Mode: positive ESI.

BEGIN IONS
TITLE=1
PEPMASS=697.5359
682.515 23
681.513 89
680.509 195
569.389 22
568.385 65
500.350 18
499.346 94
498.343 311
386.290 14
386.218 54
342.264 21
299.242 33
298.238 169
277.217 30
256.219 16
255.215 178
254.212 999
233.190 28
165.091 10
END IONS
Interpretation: Tentative composition C42H74NaO6+. A better scan would help confirm this. Much of the strong signal is not assigned to this ion. Elutes at 9.4 min.

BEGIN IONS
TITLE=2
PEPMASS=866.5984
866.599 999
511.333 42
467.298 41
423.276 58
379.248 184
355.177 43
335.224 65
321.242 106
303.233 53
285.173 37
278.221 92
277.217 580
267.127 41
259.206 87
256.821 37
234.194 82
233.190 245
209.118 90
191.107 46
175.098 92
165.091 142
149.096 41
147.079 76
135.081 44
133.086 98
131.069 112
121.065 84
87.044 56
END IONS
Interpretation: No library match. No formula scored well. Low-mass fragments fit 135.081 C9H11O+, 121.065 C8H9O+, 87.044 C4H7O2+. Elutes at 9.4 min.

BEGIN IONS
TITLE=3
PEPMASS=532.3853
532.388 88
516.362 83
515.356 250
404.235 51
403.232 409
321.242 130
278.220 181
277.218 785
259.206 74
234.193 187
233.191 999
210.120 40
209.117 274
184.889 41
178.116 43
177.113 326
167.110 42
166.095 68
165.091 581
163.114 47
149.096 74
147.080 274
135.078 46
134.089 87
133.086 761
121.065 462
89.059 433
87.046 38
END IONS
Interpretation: Likely CC(C)(C)CC(C)(C)c1ccc(OCCOCCOCCOCCOCCOCCOCCO)cc1 (C28H50O8, [M+NH4]+). Likely class: Benzene and substituted derivatives. Estimated probability 0.76. Elutes at 9.4 min.
Structure candidates for C28H50O8 [M+NH4]+, most likely first: CC(C)(C)CC(C)(C)c1ccc(OCCOCCOCCOCCOCCOCCOCCO)cc1 0.76 | not listed 0.24
Peaks: m/z 121.065 C8H9O+ | m/z 149.096 C10H13O+ | m/z 209.117 C12H17O3+ | m/z 233.191 C16H25O+ from *CCOc1ccc(C(C)(C)CC(C)(C)C)cc1 | m/z 259.206 C18H27O+ | m/z 277.218 C18H29O2+ from *CCOCCOc1ccc(C(C)(C)CC(C)(C)C)cc1 | m/z 403.232 C20H35O8+ from *c1ccc(OCCOCCOCCOCCOCCOCCOCCO)cc1 | m/z 532.388 C28H54NO8+ (precursor)

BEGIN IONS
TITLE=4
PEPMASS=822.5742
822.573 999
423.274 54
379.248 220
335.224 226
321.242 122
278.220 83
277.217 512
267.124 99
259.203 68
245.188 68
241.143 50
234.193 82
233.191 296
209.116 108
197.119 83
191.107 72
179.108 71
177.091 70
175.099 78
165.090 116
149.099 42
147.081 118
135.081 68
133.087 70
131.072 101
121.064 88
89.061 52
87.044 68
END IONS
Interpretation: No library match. No formula scored well. Low-mass fragments fit 135.081 C9H11O+, 89.061 C4H9O2+, 87.044 C4H7O2+. Elutes at 9.4 min.

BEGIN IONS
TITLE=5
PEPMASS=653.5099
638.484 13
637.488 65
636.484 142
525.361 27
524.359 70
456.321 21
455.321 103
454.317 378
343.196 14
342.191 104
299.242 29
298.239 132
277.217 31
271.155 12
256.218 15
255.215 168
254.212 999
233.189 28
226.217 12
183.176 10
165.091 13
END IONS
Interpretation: Likely formula C37H65NO7 ([M+NH4]+, ion C37H69N2O7+). Likely class: Carboxylic acids and derivatives. Estimated probability 0.89. Elutes at 9.5 min.
Structure candidates for C37H65NO7 [M+NH4]+, most likely first: CCCCCCCCCCCC(=O)N(C)CC(=O)OCCOCCOCCOCCOc1ccc(C(C)(C)CC(C)(C)C)cc1 (in silico) 0.18 | not listed 0.82
Peaks: m/z 254.212 C15H28NO2+ | m/z 298.239 C17H32NO3+ | m/z 342.191 C17H28NO6+ | m/z 454.317 C25H44NO6+ | m/z 524.359 C29H50NO7+ | m/z 636.484 C37H66NO7+ (NH3 lost)

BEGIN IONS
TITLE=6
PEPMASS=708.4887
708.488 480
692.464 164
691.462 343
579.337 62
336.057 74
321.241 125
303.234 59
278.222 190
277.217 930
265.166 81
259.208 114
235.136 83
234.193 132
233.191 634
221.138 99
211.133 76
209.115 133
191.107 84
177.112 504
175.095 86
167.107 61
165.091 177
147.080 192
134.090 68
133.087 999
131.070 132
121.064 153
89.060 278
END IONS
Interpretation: Likely formula C36H66O12 ([M+NH4]+, ion C36H70NO12+). Estimated probability 0.87. Elutes at 9.5 min.
Structure candidates for C36H66O12 [M+NH4]+, most likely first: Octoxynol-11, CC(C)(C)CC(C)(C)c1ccc(OCCOCCOCCOCCOCCOCCOCCOCCOCCOCCOCCO)cc1 0.44 | CCCCCCCCc1ccc(OCCOCCOCCOCCOCCOCCOCCOCCOCCOCCOCCO)cc1 0.20 | not listed 0.36
Peaks: m/z 89.060 C4H9O2+ | m/z 121.064 C8H9O+ | m/z 167.107 C10H15O2+ | m/z 191.107 C12H15O2+ | m/z 211.133 C12H19O3+ | m/z 233.191 C16H25O+ | m/z 259.208 C18H27O+ | m/z 265.166 C12H25O6+ | m/z 277.217 C18H29O2+ | m/z 303.234 C20H31O2+ | m/z 321.241 C20H33O3+ | m/z 579.337 C28H51O12+ | m/z 691.462 C36H67O12+ (NH3 lost) | m/z 708.488 C36H70NO12+ (precursor)

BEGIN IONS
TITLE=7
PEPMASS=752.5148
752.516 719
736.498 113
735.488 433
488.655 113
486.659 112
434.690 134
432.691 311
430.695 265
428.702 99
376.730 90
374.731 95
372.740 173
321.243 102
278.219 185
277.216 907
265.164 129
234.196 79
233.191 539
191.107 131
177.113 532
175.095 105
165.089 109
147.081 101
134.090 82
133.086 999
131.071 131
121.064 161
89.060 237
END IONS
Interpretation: [M+NH4]+ of C38H70O13; a weak lead is CC(C)(C)CC(C)(C)c1ccc(OCCOCCOCCOCCOCCOCCOCCOCCOCCOCCOCCOCCO)cc1 or something close to it. Estimated probability 0.52. Elutes at 9.5 min.
Structure candidates for C38H70O13 [M+NH4]+, most likely first: CC(C)(C)CC(C)(C)c1ccc(OCCOCCOCCOCCOCCOCCOCCOCCOCCOCCOCCOCCO)cc1 0.29 | CCCCCCCCc1ccc(OCCOCCOCCOCCOCCOCCOCCOCCOCCOCCOCCOCCO)cc1 0.12 | not listed 0.59
Peaks: m/z 89.060 C4H9O2+ | m/z 121.064 C8H9O+ | m/z 191.107 C12H15O2+ | m/z 233.191 C16H25O+ | m/z 265.164 C12H25O6+ | m/z 277.216 C18H29O2+ | m/z 321.243 C20H33O3+ | m/z 735.488 C38H71O13+ (NH3 lost) | m/z 752.516 C38H74NO13+ (precursor)

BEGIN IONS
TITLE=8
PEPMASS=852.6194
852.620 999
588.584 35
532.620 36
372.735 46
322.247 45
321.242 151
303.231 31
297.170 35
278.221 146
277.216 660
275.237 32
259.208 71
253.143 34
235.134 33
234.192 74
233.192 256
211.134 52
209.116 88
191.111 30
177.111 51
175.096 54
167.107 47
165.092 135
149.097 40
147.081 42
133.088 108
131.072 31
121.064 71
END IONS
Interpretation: Likely formula C48H82O11 ([M+NH4]+, ion C48H86NO11+). Estimated probability 0.77. Elutes at 9.5 min.
Structure candidates for C48H82O11 [M+NH4]+, most likely first: CCCCCCCCc1ccc(OCCOCCOCCOCCOCCOCCOCCOCCOCCOCCOc2ccc(CCCCCCCC)cc2)cc1 0.20 | not listed 0.80
Peaks: m/z 121.064 C8H9O+ | m/z 149.097 C10H13O+ | m/z 167.107 C10H15O2+ | m/z 211.134 C12H19O3+ | m/z 235.134 C14H19O3+ | m/z 253.143 C14H21O4+ | m/z 259.208 C18H27O+ | m/z 275.237 C19H31O+ | m/z 277.216 C18H29O2+ | m/z 297.170 C16H25O5+ | m/z 321.242 C20H33O3+ | m/z 852.620 C48H86NO11+ (precursor)

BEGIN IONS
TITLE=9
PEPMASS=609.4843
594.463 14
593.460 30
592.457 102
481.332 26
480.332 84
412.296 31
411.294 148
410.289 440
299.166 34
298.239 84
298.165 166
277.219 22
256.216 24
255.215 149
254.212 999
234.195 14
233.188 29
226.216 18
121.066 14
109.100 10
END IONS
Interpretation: Tentative composition C35H65N2O6+. Another ion of the same compound would help confirm this. Estimated probability 0.59. Elutes at 9.5 min.
Peaks: m/z 254.212 C15H28NO2+ | m/z 298.165 C15H24NO5+ | m/z 298.239 C17H32NO3+ | m/z 410.289 C23H40NO5+ | m/z 480.332 C27H46NO6+ | m/z 592.457 C35H62NO6+ (NH3 lost)

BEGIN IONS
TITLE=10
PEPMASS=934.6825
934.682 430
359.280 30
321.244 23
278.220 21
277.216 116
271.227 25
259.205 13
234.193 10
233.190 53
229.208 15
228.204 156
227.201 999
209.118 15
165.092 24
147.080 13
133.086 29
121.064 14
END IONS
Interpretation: [M+NH4]+ of C50H92O14; a weak lead is CCCCCCCCCCCC(=O)OCCOCCOCCOCCOCCOCCOCCOCCOCCOCCOCCOCCOc1ccc(CCCCCCCC)cc1 or something close to it. Estimated probability 0.53. Elutes at 9.6 min.
Structure candidates for C50H92O14 [M+NH4]+, most likely first: CCCCCCCCCCCC(=O)OCCOCCOCCOCCOCCOCCOCCOCCOCCOCCOCCOCCOc1ccc(CCCCCCCC)cc1 0.53 | CCCCCCCCCCCC(=O)OCCOCCOCCOCCOCCOCCOCCOCCOCCOCCOCCOCCOc1ccc(C(C)(C)CC(C)(C)C)cc1 (in silico) 0.04 | not listed 0.43
Peaks: m/z 227.201 C14H27O2+ | m/z 233.190 C16H25O+ | m/z 277.216 C18H29O2+ | m/z 934.682 C50H96NO14+ (precursor)

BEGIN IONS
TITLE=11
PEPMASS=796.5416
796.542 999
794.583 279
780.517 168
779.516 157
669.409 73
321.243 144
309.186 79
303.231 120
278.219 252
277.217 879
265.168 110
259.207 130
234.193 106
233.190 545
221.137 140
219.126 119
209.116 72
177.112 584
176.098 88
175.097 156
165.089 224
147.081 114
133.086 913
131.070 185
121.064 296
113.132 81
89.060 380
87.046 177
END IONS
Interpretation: [M+NH4]+ of C40H74O14; a weak lead is Triton X-100.13, CC(C)(C)CC(C)(C)c1ccc(OCCOCCOCCOCCOCCOCCOCCOCCOCCOCCOCCOCCOCCO)cc1 or something close to it. Estimated probability 0.52. Elutes at 9.6 min.
Structure candidates for C40H74O14 [M+NH4]+, most likely first: Triton X-100.13, CC(C)(C)CC(C)(C)c1ccc(OCCOCCOCCOCCOCCOCCOCCOCCOCCOCCOCCOCCOCCO)cc1 0.33 | CCCCCCCCc1ccc(OCCOCCOCCOCCOCCOCCOCCOCCOCCOCCOCCOCCOCCO)cc1 0.11 | not listed 0.56
Peaks: m/z 89.060 C4H9O2+ | m/z 113.132 C8H17+ | m/z 121.064 C8H9O+ | m/z 219.126 C13H17NO2+• | m/z 233.190 C16H25O+ | m/z 259.207 C18H27O+ | m/z 265.168 C15H23NO3+• | m/z 277.217 C18H29O2+ | m/z 303.231 C20H31O2+ | m/z 309.186 C21H25O2+ | m/z 321.243 C20H33O3+ | m/z 669.409 C32H61O14+ | m/z 779.516 C40H75O14+ (NH3 lost) | m/z 796.542 C40H78NO14+ (precursor)

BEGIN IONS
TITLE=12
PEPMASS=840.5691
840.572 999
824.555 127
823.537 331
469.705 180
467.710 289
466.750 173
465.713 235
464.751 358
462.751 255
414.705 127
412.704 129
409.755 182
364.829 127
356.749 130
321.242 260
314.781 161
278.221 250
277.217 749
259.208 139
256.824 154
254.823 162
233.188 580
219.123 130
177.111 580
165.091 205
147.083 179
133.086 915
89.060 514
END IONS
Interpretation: Tentative composition C42H82NO15+. Elutes at 9.6 min.

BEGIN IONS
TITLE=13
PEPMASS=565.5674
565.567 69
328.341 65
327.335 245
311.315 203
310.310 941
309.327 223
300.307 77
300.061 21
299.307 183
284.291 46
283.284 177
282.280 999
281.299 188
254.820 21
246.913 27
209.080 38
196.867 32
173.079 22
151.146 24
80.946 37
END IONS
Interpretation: Tentative composition C36H73N2O2+. The call may need more than this one scan. Estimated probability 0.82. Elutes at 9.6 min.
Structure candidates for C36H72N2O2 [M+H]+, most likely first: N-[2-(hexadecanoylamino)ethyl]octadecanamide, CCCCCCCCCCCCCCCCCC(=O)NCCNC(=O)CCCCCCCCCCCCCCC 0.11 | CCCCCCCCCCCCCCCC(=O)NCCN(CC)C(=O)CCCCCCCCCCCCCCC (in silico) 0.05 | not listed 0.84
Peaks: m/z 282.280 C18H36NO+ | m/z 299.307 C18H39N2O+ | m/z 309.327 C20H41N2+ | m/z 310.310 C20H40NO+ | m/z 565.567 C36H73N2O2+ (precursor)

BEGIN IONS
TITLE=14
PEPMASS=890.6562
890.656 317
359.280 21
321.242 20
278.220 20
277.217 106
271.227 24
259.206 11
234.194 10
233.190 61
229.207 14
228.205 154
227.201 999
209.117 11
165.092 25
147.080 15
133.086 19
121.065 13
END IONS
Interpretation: [M+NH4]+ of C48H88O13; a weak lead is CCCCCCCCCCCC(=O)OCCOCCOCCOCCOCCOCCOCCOCCOCCOCCOCCOc1ccc(CCCCCCCC)cc1 or something close to it. Estimated probability 0.67. Elutes at 9.6 min.
Structure candidates for C48H88O13 [M+NH4]+, most likely first: CCCCCCCCCCCC(=O)OCCOCCOCCOCCOCCOCCOCCOCCOCCOCCOCCOc1ccc(CCCCCCCC)cc1 0.67 | not listed 0.33
Peaks: m/z 227.201 C14H27O2+ | m/z 233.190 C16H25O+ | m/z 277.217 C18H29O2+ | m/z 890.656 C48H92NO13+ (precursor)

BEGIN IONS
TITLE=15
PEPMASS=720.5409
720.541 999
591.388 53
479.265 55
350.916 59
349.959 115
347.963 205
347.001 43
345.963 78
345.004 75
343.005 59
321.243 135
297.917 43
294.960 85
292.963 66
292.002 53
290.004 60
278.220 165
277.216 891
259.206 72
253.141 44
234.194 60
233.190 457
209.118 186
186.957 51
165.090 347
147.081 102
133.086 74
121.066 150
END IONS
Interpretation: Likely formula C42H70O8 ([M+NH4]+, ion C42H74NO8+). Estimated probability 0.84. Elutes at 9.6 min.
Structure candidates for C42H70O8 [M+NH4]+, most likely first: CC(C)(C)CC(C)(C)c1ccc(OCCOCCOCCOCCOCCOCCOCCOc2ccc(C(C)(C)CC(C)(C)C)cc2)cc1 (in silico) 0.08 | CCCCCCCCc1ccc(OCCOCCOCCOCCOCCOCCOCCOc2ccc(CCCCCCCC)cc2)cc1 0.07 | not listed 0.85
Peaks: m/z 121.066 C8H9O+ | m/z 209.118 C12H17O3+ | m/z 233.190 C16H25O+ | m/z 259.206 C18H27O+ | m/z 277.216 C18H29O2+ | m/z 321.243 C20H33O3+ | m/z 479.265 C26H39O8+ | m/z 591.388 C34H55O8+ | m/z 720.541 C42H74NO8+ (precursor)

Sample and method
MS platform: maXis
Study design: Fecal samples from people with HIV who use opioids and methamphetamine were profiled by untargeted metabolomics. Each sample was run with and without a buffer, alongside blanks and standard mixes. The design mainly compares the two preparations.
Method: C18 RP-UHPLC, Bruker maXis Impact
Run type: blank
Title: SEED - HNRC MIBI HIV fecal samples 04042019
Keywords: CMI, SEED, HIV, fecal, Human
